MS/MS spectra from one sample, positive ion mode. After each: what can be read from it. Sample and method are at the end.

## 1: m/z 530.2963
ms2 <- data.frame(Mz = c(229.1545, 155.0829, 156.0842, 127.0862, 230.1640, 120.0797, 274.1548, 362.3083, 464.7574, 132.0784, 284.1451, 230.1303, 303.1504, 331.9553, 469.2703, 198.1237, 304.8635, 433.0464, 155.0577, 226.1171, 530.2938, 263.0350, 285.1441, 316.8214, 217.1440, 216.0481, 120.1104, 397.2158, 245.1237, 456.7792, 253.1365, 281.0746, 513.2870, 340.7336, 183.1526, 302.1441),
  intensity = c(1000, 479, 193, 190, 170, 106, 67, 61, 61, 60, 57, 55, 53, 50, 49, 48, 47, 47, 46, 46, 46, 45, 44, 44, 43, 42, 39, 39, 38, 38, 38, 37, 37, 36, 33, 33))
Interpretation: Ion formula probably C27H40N5O6+. Eluted at 3.5 min.
Assigned peaks: m/z 120.0797 C8H10N+; m/z 127.0862 C6H11N2O+; m/z 155.0829 C7H11N2O2+; m/z 198.1237 C9H16N3O2+; m/z 226.1171 C10H16N3O3+; m/z 229.1545 C11H21N2O3+; m/z 230.1640 C14H20N3+; m/z 274.1548 C15H20N3O2+; m/z 284.1451 C21H18N+; m/z 285.1441 C13H21N2O5+; m/z 530.2938 C27H40N5O6+ (precursor)
Possible structures for C27H39N5O6 [M+H]+ (probability): CCC(C)C(NC(=O)C1CCCN1C(=O)C(Cc1ccccc1)NC(=O)C1CCCN1C(=O)CN)C(=O)O 0.20; CC(C)CC(NC(=O)C1CCCN1C(=O)C(Cc1ccccc1)NC(=O)C1CCCN1C(=O)CN)C(=O)O 0.06; CC=C(NC(=O)C(C)N)C(=O)NC(Cc1ccccc1)C(=O)N1CCCC1C(=O)NC(CC(C)C)C(=O)O (in silico) 0.04; CCC(C)C(NC(=O)C1CCCN1C(=O)C(Cc1ccccc1)NC(=O)CNC(=O)C1CCCN1)C(=O)O (in silico) 0.03; none of these 0.67

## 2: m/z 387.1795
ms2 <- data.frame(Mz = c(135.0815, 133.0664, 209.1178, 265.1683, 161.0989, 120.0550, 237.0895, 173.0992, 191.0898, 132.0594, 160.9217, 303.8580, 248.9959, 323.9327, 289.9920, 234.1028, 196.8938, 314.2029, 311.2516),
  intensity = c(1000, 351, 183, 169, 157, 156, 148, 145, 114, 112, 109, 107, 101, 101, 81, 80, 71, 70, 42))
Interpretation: Ion C22H27O6+, likely [M+H]+ of C22H26O6; structure open. Much of the strong signal is not assigned to this ion. Eluted at 4.4 min.

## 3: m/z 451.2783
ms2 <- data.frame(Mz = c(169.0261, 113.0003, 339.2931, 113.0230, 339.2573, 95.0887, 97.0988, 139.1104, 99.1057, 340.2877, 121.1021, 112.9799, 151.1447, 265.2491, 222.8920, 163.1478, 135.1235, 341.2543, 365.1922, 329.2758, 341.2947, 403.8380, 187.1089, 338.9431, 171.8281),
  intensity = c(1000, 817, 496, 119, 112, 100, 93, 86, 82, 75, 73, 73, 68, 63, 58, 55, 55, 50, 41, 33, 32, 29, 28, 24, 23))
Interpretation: Ion C22H44O7P+, likely [M+H]+ of C22H43O7P; structure open. A better scan would help confirm this. Eluted at 6.7 min.
Assigned peaks: m/z 113.0003 CH6O4P+; m/z 113.0230 C5H5O3+; m/z 121.1021 C9H13+; m/z 163.1478 C12H19+; m/z 169.0261 C4H10O5P+
Possible structures for C22H43O7P [M+H]+ (probability): CCCCCCCCC=CCCCCCCCC(=O)OCC(O)COP(=O)(O)OC 0.44; CCCCCCCCC=CCCCCCCCC(=O)OC(CO)COP(=O)(O)OC 0.06; none of these 0.50

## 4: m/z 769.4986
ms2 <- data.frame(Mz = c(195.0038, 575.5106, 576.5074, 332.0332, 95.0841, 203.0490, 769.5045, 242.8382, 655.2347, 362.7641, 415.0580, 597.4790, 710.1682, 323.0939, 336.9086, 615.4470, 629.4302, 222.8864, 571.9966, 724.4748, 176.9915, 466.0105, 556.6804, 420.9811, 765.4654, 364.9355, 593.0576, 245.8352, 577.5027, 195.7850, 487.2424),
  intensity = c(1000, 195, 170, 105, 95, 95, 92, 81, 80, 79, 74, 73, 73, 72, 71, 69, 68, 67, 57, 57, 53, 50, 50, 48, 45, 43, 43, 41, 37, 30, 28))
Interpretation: Ion C40H75NaO10P+, likely [M+Na]+ of C40H75O10P; structure open. Likely class: Glycerophospholipids. Eluted at 8.0 min.
Assigned peaks: m/z 176.9915 C3H7NaO5P+; m/z 195.0038 C3H9NaO6P+; m/z 769.5045 C40H75NaO10P+ (precursor)

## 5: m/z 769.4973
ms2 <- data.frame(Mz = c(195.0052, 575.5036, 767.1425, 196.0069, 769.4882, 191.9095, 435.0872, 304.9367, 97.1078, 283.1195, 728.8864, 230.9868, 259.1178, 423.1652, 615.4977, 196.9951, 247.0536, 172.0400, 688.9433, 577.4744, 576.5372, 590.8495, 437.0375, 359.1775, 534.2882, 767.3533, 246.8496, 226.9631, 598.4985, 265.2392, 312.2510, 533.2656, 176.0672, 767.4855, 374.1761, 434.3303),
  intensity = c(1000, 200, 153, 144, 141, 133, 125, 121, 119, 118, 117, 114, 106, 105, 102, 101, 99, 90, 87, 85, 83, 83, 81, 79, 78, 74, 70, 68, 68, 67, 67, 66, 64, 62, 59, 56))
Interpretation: Ion formula probably C40H75NaO10P+. Eluted at 9.0 min.
Assigned peaks: m/z 230.9868 C2H9NaO9P+; m/z 259.1178 C12H19O6+; m/z 283.1195 C14H19O6+

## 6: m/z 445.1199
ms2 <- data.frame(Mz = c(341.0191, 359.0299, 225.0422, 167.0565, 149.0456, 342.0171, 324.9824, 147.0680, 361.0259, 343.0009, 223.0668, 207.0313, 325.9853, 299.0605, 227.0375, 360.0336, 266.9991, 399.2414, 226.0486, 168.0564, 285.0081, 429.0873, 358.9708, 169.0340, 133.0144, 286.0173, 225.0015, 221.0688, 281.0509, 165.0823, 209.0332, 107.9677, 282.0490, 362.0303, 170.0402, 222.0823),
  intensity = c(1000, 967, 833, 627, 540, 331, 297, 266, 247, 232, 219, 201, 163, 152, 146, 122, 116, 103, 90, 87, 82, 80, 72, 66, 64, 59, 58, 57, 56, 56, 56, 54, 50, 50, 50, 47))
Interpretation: Likely siloxane background ion. Eluted at 9.2 min.

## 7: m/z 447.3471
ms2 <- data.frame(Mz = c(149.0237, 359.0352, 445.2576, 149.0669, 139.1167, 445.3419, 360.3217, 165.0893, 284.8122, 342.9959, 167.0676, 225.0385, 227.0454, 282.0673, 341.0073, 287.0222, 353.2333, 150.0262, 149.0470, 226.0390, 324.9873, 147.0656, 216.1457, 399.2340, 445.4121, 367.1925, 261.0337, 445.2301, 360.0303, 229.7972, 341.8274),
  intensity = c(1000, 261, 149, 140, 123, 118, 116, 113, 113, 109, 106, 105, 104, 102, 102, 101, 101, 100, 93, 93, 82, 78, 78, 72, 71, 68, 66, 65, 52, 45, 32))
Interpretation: Ion formula probably C28H47O4+. Much of the strong signal is not assigned to this ion. Eluted at 9.2 min.

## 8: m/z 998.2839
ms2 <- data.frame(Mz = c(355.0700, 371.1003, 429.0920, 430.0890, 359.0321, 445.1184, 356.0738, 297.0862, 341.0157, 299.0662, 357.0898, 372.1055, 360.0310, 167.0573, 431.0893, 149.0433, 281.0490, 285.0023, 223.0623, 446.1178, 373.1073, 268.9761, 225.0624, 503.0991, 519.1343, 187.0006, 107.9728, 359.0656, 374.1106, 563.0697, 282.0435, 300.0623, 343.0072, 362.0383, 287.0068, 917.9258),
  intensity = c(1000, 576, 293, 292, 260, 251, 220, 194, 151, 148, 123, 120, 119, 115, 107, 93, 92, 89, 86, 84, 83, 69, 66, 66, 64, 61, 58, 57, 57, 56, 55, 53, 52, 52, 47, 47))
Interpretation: Likely siloxane background ion. A better scan would help confirm this. Eluted at 10.5 min.

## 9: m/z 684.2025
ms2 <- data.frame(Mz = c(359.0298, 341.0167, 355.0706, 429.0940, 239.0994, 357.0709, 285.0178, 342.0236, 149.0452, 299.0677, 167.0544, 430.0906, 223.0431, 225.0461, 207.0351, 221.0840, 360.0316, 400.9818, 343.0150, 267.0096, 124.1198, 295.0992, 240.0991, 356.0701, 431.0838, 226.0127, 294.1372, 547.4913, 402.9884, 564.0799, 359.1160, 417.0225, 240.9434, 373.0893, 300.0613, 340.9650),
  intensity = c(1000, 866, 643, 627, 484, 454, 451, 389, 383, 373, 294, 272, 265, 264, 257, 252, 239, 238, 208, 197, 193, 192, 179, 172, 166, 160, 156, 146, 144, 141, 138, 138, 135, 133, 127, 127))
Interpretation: Likely siloxane background ion. A better scan would help confirm this. Eluted at 10.8 min.

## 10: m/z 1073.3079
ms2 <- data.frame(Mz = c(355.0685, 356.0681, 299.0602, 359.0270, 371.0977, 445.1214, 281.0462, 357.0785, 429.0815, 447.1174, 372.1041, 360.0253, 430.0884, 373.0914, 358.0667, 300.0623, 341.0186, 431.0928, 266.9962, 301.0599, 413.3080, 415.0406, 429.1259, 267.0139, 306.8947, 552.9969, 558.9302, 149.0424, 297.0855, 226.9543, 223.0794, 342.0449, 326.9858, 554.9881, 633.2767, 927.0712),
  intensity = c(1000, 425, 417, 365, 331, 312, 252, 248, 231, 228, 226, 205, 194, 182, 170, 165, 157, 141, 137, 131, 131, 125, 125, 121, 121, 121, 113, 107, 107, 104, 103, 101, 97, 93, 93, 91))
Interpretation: Likely siloxane background ion. Eluted at 11.2 min.

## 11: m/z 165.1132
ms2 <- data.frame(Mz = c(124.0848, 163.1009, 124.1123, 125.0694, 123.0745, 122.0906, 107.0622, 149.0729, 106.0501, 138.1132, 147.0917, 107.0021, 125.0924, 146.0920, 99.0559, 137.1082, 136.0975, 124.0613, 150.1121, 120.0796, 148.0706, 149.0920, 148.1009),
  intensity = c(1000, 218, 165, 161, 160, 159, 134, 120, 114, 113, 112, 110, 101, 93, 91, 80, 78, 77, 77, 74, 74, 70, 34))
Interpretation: Ion formula probably C8H13N4+. A better scan would help confirm this. Much of the strong signal is not assigned to this ion. Eluted at 12.2 min.

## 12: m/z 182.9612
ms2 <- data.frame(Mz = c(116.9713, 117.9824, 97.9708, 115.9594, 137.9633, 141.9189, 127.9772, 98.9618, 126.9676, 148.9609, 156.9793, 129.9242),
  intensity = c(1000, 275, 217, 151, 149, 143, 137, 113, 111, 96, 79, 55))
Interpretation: Likely inorganic or metal-containing ion. Eluted at 12.3 min.

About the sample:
Acquired on: maXis
Method: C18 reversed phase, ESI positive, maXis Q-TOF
Run type: blank
Project: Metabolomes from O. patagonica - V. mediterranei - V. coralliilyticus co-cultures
Tags: Coral, vibrio, Coral bleaching
